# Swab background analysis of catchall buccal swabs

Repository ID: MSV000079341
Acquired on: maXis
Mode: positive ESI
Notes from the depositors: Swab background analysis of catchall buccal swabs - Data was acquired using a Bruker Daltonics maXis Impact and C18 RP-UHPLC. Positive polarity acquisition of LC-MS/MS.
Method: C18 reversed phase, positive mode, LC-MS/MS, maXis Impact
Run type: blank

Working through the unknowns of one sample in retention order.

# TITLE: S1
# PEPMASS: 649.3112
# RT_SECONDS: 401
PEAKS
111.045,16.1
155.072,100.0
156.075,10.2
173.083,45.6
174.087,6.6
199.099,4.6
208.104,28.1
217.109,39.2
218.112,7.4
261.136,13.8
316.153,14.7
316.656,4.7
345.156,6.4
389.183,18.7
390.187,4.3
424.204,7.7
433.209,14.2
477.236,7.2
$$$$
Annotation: Ion formula probably C30H49O15+.
Assigned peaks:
- 477.236 C22H37O11+
- 433.209 C20H33O10+
- 389.183 C18H29O9+
- 345.156 C16H25O8+
- 261.136 C12H21O6+
- 217.109 C10H17O5+
- 199.099 C10H15O4+
- 173.083 C8H13O4+
- 155.072 C8H11O3+
- 111.045 C6H7O2+
Ranked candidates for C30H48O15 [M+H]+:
- O=C1CCCCC(=O)OCCOCCOC(=O)CCCCC(=O)OCCOCCOC(=O)CCCCC(=O)OCCOCCO1 (in silico), p=0.22
- none of these, p=0.78

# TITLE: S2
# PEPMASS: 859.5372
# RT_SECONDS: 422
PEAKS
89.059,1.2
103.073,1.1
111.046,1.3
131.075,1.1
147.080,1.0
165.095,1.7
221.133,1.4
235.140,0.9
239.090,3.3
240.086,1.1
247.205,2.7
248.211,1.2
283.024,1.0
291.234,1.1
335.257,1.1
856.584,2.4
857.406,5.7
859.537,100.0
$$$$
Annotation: Ion C43H80NaO15+, likely [M+Na]+ of C43H80O15; structure open. This ion alone may not settle the call.
Assigned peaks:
- 859.537 C43H80NaO15+ precursor
- 291.234 C19H31O2+
- 111.046 C6H7O2+
- 89.059 C4H9O2+

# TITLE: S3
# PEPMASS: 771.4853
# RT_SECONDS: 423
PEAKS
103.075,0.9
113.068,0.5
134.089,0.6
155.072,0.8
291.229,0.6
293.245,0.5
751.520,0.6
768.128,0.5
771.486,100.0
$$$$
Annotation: Ion formula probably C39H72NaO13+. This ion alone may not settle the call.
Assigned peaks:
- 771.486 C39H72NaO13+ precursor
- 155.072 C8H11O3+
- 103.075 C5H11O2+

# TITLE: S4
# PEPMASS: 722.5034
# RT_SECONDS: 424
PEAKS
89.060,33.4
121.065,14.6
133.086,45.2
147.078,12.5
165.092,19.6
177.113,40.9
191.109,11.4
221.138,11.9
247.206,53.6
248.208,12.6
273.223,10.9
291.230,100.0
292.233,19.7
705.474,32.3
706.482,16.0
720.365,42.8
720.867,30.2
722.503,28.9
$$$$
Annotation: Tentatively CCCCCCCCCc1ccc(OCCOCCOCCOCCOCCOCCOCCOCCOCCOCCOCCO)cc1 or a related isomer (C37H68O12, [M+NH4]+).
Assigned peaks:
- 722.503 C37H72NO12+ precursor
- 706.482 C36H68NO12+ (loss of CH4)
- 705.474 C37H69O12+ (loss of NH3)
- 291.230 C19H31O2+
- 273.223 C19H29O+
- 247.206 C17H27O+
- 221.138 C10H21O5+
- 191.109 C12H15O2+
- 177.113 C8H17O4+
- 165.092 C10H13O2+
- 133.086 C6H13O3+
- 121.065 C8H9O+
- 89.060 C4H9O2+
Ranked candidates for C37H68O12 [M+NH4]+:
- CCCCCCCCCc1ccc(OCCOCCOCCOCCOCCOCCOCCOCCOCCOCCOCCO)cc1, p=0.27
- CCCCCCC(C)(C)c1ccc(OCCOCCOCCOCCOCCOCCOCCOCCOCCOCCOCCO)cc1, p=0.14
- CCC(C)CCC(CC)c1ccc(OCCOCCOCCOCCOCCOCCOCCOCCOCCOCCOCCO)cc1, p=0.03
- none of these, p=0.56

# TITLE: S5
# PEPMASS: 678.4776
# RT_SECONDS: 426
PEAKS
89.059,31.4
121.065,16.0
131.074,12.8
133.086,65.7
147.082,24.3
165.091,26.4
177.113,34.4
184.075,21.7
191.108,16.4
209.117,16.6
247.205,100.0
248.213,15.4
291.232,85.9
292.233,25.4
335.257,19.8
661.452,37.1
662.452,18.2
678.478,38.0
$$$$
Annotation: Ion formula probably C35H68NO11+.
Assigned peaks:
- 678.478 C35H68NO11+ precursor
- 661.452 C35H65O11+ (loss of NH3)
- 335.257 C21H35O3+
- 291.232 C19H31O2+
- 247.205 C17H27O+
- 209.117 C12H17O3+
- 191.108 C12H15O2+
- 184.075 C12H10NO+
- 177.113 C8H17O4+
- 165.091 C10H13O2+
- 147.082 C10H11O+
- 133.086 C6H13O3+
- 121.065 C8H9O+
- 89.059 C4H9O2+

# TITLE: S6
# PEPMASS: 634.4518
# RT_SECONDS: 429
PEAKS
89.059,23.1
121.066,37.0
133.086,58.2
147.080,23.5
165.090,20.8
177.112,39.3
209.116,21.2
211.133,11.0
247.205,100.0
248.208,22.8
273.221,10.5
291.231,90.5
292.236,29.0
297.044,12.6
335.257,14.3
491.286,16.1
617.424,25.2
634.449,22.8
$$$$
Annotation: Tentatively Nonoxynol-9, CCCCCCCCCc1ccc(OCCOCCOCCOCCOCCOCCOCCOCCOCCO)cc1 (C33H60O10, [M+NH4]+). Class: Phenol ethers.
Assigned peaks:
- 634.449 C33H64NO10+ precursor
- 617.424 C33H61O10+ (loss of NH3)
- 491.286 C24H43O10+
- 335.257 C21H35O3+
- 291.231 C19H31O2+
- 273.221 C19H29O+
- 247.205 C17H27O+
- 211.133 C12H19O3+
- 209.116 C12H17O3+
- 177.112 C8H17O4+
- 165.090 C10H13O2+
- 147.080 C10H11O+
- 133.086 C6H13O3+
- 121.066 C8H9O+
- 89.059 C4H9O2+
Ranked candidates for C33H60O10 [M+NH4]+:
- Nonoxynol-9, CCCCCCCCCc1ccc(OCCOCCOCCOCCOCCOCCOCCOCCOCCO)cc1, p=0.53
- CCC(C)CCC(CC)c1ccc(OCCOCCOCCOCCOCCOCCOCCOCCOCCO)cc1, p=0.07
- CCC(C)CC(C)(CC)c1ccc(OCCOCCOCCOCCOCCOCCOCCOCCOCCO)cc1, p=0.06
- CCCCCCC(C)(C)c1ccc(OCCOCCOCCOCCOCCOCCOCCOCCOCCO)cc1, p=0.05
- none of these, p=0.29

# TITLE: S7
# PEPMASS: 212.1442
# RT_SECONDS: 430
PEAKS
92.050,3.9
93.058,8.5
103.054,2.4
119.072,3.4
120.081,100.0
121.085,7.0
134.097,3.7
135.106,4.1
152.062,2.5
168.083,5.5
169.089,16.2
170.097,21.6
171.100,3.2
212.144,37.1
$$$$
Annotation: Tentatively N-phenyl-4-propan-2-ylaniline, CC(C)c1ccc(Nc2ccccc2)cc1 (C15H17N, [M+H]+). Class: Benzene and substituted derivatives.
Assigned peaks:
- 212.144 C15H18N+ precursor
- 170.097 C12H12N+ (loss of C3H6)
- 168.083 C12H10N+ (loss of C3H8)
- 120.081 C8H10N+ (loss of C7H8)
Ranked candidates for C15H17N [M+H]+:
- N-phenyl-4-propan-2-ylaniline, CC(C)c1ccc(Nc2ccccc2)cc1, p=0.67
- none of these, p=0.33

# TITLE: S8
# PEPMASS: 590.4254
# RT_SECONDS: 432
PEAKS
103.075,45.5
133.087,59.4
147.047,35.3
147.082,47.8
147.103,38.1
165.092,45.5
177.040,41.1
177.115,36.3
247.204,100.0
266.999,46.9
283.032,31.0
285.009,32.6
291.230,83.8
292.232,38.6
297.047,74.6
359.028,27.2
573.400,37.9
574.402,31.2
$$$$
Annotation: Ion formula probably C31H60NO9+. Class: Phenol ethers.
Assigned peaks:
- 574.402 C30H56NO9+ (loss of CH4)
- 573.400 C31H57O9+ (loss of NH3)
- 291.230 C19H31O2+
- 247.204 C17H27O+
- 177.040 C6H9O6+
- 165.092 C10H13O2+
- 147.103 C7H15O3+
- 147.082 C10H11O+
- 103.075 C5H11O2+

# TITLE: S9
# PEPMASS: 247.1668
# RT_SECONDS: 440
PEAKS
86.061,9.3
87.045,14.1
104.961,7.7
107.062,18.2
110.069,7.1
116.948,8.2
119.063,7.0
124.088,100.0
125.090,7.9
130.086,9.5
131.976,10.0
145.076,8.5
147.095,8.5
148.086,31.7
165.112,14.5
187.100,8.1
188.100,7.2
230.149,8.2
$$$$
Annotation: Ion formula probably C12H19N6+. A better scan would help confirm this.
Assigned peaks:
- 187.100 C10H11N4+ (loss of C2H8N2)
- 165.112 C8H13N4+ (loss of C4H6N2)
- 148.086 C8H10N3+ (loss of C4H9N3)
- 145.076 C9H9N2+
- 124.088 C6H10N3+
- 107.062 C6H7N2+

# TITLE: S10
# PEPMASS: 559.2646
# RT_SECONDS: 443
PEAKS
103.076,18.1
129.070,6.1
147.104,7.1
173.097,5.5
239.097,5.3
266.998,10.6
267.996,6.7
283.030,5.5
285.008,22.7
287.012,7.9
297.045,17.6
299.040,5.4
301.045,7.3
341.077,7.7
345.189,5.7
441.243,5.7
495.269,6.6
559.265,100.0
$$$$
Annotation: Tentative formulas, best first: C29H39N2O9+ 0.09.

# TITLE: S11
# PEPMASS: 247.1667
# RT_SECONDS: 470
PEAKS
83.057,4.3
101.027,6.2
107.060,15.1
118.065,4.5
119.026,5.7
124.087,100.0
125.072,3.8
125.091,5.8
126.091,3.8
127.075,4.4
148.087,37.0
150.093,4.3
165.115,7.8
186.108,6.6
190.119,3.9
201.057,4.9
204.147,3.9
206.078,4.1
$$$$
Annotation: Ion formula probably C12H19N6+.
Assigned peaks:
- 165.115 C8H13N4+ (loss of C4H6N2)
- 148.087 C8H10N3+ (loss of C4H9N3)
- 124.087 C6H10N3+
- 118.065 C8H8N+
- 107.060 C6H7N2+

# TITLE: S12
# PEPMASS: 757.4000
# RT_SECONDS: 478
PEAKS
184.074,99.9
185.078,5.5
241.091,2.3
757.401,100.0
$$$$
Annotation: Unassigned.

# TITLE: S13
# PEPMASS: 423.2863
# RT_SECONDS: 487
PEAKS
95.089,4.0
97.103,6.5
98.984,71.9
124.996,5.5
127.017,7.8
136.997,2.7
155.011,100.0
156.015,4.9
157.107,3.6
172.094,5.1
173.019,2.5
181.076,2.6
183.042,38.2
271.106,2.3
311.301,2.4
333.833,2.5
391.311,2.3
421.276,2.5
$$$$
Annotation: A weak lead: LPA O-18:1, C21H43O6P, [M+H]+.
Assigned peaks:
- 183.042 C5H12O5P+
- 155.011 C3H8O5P+
- 98.984 H4O4P+
- 97.103 C7H13+

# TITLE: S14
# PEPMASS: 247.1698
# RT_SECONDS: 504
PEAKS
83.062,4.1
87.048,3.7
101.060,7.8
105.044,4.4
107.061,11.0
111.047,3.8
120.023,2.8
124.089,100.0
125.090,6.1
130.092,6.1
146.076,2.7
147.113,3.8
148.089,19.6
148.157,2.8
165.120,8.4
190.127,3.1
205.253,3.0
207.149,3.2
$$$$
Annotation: Ion formula probably C16H23O2+. A better scan would help confirm this.
Assigned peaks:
- 101.060 C5H9O2+

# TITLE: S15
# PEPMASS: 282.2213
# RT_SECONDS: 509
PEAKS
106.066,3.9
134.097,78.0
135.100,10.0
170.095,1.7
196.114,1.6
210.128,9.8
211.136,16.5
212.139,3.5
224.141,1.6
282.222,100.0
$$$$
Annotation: Tentatively N-phenyl-4-(2,4,4-trimethylpentan-2-yl)aniline, CC(C)(C)CC(C)(C)c1ccc(Nc2ccccc2)cc1 (C20H27N, [M+H]+). Class: Benzene and substituted derivatives.
Assigned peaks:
- 282.222 C20H28N+ precursor
- 210.128 C15H16N+ (loss of C5H12)
- 134.097 C9H12N+
- 106.066 C7H8N+
Ranked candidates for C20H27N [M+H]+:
- N-phenyl-4-(2,4,4-trimethylpentan-2-yl)aniline, CC(C)(C)CC(C)(C)c1ccc(Nc2ccccc2)cc1, p=0.57
- DBDPA, CC(C)(C)c1ccc(Nc2ccc(C(C)(C)C)cc2)cc1, p=0.10
- 4-(2-methylheptan-2-yl)-N-phenylaniline, CCCCCC(C)(C)c1ccc(Nc2ccccc2)cc1, p=0.06
- none of these, p=0.27

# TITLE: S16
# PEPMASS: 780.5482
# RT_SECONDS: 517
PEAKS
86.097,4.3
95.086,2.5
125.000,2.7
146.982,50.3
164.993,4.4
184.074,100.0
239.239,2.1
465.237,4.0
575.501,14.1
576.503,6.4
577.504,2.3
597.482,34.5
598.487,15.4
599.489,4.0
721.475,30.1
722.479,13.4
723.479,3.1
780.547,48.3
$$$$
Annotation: Ion formula probably C42H80NNaO8P+. Class: Glycerophospholipids.
Assigned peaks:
- 780.547 C42H80NNaO8P+ precursor
- 721.475 C39H71NaO8P+ (loss of C3H9N)
- 164.993 C2H7NaO5P+
- 146.982 C2H5NaO4P+
- 86.097 C5H12N+

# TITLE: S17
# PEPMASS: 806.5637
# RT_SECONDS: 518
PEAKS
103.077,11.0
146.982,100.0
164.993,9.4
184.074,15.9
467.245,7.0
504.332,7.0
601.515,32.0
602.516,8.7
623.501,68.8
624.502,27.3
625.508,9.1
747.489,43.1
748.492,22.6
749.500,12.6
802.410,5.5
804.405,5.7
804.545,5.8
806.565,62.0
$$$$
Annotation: Ion formula probably C44H82NNaO8P+. Class: Glycerophospholipids.
Assigned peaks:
- 806.565 C44H82NNaO8P+ precursor
- 748.492 C40H72NNaO8P+ (loss of C4H10)
- 747.489 C41H73NaO8P+ (loss of C3H9N)
- 164.993 C2H7NaO5P+
- 146.982 C2H5NaO4P+
- 103.077 C5H11O2+

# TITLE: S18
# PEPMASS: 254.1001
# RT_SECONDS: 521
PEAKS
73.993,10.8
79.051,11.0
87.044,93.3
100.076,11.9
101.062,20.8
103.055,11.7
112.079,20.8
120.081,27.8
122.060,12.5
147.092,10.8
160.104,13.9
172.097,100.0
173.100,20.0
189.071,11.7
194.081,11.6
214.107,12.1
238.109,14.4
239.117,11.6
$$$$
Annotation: Tentative formulas, best first: C12H16NO5+ 0.17; C10H15F3NO3+ 0.10. Losses from the precursor: C2H4O2 to 194.081, C5H8O4 to 122.060. Low-mass fragments fit 101.062 C5H9O2+, 87.044 C4H7O2+.

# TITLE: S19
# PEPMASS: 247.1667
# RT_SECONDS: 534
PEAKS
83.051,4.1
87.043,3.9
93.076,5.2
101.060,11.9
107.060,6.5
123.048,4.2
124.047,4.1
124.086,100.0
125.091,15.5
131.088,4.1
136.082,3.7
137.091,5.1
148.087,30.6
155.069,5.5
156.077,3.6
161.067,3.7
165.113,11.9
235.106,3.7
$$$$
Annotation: Ion formula probably C16H23O2+. A better scan would help confirm this. Some main peaks are unassigned, so the spectrum may be mixed.

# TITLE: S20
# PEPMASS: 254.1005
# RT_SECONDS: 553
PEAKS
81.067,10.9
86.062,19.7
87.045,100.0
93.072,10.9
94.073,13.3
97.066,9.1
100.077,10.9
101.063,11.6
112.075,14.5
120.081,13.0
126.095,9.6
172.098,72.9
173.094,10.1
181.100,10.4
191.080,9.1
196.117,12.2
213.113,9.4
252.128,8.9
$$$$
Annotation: Low-mass fragments fit 87.045 C4H7O2+, 86.062 C4H8NO+.

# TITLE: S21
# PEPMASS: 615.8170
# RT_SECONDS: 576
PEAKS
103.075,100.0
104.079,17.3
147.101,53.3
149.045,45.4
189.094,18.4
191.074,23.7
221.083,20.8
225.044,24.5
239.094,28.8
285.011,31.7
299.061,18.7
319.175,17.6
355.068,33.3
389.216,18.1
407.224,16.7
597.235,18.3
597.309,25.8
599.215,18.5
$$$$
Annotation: Reads as siloxane background ion. A better scan would help confirm this.

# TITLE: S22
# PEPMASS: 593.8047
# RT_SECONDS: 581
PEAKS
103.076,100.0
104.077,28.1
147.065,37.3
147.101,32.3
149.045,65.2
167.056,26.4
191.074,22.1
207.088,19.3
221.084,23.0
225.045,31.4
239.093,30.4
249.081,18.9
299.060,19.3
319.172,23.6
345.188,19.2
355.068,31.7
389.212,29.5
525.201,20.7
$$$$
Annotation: Reads as siloxane background ion. A better scan would help confirm this.

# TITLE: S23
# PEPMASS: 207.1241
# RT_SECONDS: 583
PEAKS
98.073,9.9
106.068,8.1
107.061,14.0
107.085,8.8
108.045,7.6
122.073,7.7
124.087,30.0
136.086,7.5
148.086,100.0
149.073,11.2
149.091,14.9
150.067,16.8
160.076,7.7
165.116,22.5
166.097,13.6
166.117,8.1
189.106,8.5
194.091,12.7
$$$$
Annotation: Ion formula probably C10H15N4O+. A better scan would help confirm this.
Assigned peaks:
- 166.097 C8H12N3O+ (loss of C2H3N)
- 150.067 C7H8N3O+ (loss of C3H7N)
- 149.073 C8H9N2O+ (loss of C2H6N2)
- 148.086 C8H10N3+ (loss of C2H5NO)
- 136.086 C7H10N3+ (loss of C3H5NO)
- 124.087 C6H10N3+ (loss of C4H5NO)
- 108.045 C6H6NO+ (loss of C4H9N3)
- 107.085 C8H11+
- 107.061 C6H7N2+

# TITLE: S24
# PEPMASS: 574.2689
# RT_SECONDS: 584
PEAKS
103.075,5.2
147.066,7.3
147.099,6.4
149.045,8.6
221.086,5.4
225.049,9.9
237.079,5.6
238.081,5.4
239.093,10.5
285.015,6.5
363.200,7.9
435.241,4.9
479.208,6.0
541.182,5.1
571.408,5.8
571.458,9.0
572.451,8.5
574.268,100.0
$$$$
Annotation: Reads as siloxane background ion. A better scan would help confirm this.

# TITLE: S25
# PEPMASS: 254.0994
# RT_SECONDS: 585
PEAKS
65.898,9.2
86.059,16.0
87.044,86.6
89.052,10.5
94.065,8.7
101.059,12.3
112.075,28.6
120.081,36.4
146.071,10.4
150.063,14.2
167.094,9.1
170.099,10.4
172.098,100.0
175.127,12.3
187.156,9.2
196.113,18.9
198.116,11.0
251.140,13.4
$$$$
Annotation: Tentative formulas, best first: C12H16NO5+ 0.15. Low-mass fragments fit 87.044 C4H7O2+, 86.059 C4H8NO+.
